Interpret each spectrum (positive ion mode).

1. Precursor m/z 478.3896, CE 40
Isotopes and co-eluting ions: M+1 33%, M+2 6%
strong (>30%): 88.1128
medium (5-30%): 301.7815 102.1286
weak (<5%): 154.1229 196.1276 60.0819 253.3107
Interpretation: Ion formula probably C29H52NO4+. Class: Steroids and steroid derivatives. A better scan would help confirm this. Observed at 12.5 min.
Peaks: 102.1286: C6H16N+ | 88.1128: C5H14N+

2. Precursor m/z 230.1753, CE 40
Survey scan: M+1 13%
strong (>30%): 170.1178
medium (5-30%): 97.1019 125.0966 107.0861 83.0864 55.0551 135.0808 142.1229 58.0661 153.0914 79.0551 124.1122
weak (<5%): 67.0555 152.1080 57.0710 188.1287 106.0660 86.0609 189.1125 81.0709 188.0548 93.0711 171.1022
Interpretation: Ion C12H24NO3+, likely [M+H]+ of C12H23NO3; structure open. Class: Fatty Acyls. Observed at 12.5 min.
Peaks: 170.1178: C9H16NO2+ loss of C3H8O | 153.0914: C9H13O2+ loss of C3H11NO | 152.1080: C9H14NO+ loss of C3H10O2 | 142.1229: C8H16NO+ loss of C4H8O2 | 135.0808: C9H11O+ loss of C3H13NO2 | 125.0966: C8H13O+ | 124.1122: C8H14N+ | 107.0861: C8H11+ | 97.1019: C7H13+ | 83.0864: C6H11+ | 79.0551: C6H7+ | 67.0555: C5H7+ | 58.0661: C3H8N+ | 55.0551: C4H7+

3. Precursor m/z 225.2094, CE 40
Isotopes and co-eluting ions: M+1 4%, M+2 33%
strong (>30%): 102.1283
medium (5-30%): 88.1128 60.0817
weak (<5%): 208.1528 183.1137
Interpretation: Small ions: 102.1283 C6H16N+, 88.1128 C5H14N+, 60.0817 C3H10N+. Observed at 12.5 min.

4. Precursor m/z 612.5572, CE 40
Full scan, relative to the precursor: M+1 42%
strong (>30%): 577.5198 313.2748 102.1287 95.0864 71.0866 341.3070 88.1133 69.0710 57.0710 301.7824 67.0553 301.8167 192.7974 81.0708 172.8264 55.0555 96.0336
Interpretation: Composition C37H74NO5+; not identified further. Class: Glycerolipids. Observed at 12.5 min.
Peaks: 341.3070: C21H41O3+ | 313.2748: C19H37O3+ | 95.0864: C7H11+ | 81.0708: C6H9+ | 71.0866: C5H11+ | 69.0710: C5H9+ | 67.0553: C5H7+ | 57.0710: C4H9+ | 55.0555: C4H7+

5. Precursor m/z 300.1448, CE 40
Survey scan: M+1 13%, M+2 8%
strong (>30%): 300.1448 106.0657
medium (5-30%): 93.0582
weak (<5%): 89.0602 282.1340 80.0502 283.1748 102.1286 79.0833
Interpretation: Candidate ion formulas, none certain: C14H22NO6+ (77% of fragment height). The first would be C14H21NO6 as [M+H]+. Under C14H22NO6+: fragment formulas: 106.0657 C7H8N+, 102.1286 C6H16N+, 89.0602 C4H9O2+, 80.0502 C5H6N+. Observed at 12.5 min.

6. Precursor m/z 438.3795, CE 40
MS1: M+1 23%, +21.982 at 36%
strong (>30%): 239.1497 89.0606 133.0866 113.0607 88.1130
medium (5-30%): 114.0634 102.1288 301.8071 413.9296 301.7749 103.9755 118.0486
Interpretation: Ion formula probably C23H52NO6+. Class: Organooxygen compounds. Observed at 12.6 min.
Peaks: 239.1497: C10H23O6+ | 113.0607: C6H9O2+

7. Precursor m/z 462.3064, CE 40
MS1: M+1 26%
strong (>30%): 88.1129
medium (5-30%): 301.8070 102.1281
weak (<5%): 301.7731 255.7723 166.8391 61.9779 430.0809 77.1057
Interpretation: Candidate ion formulas, none certain: C23H44NO8+ (47% of fragment height). Small ions: 102.1281 C6H16N+, 88.1129 C5H14N+. Observed at 12.6 min.

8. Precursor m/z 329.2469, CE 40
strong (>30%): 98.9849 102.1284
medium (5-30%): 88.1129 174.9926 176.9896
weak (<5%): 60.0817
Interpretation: Small ions: 102.1284 C6H16N+, 88.1129 C5H14N+. The spectrum may be mixed. Observed at 12.6 min.

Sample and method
Organism: Homo sapiens
Instrument: Thermo Q Exactive HF hybrid Orbitrap
Time: 4 days
Material: A549 cells
Treatment: mock infection (DMEM only)
Strain: A549
Dataset: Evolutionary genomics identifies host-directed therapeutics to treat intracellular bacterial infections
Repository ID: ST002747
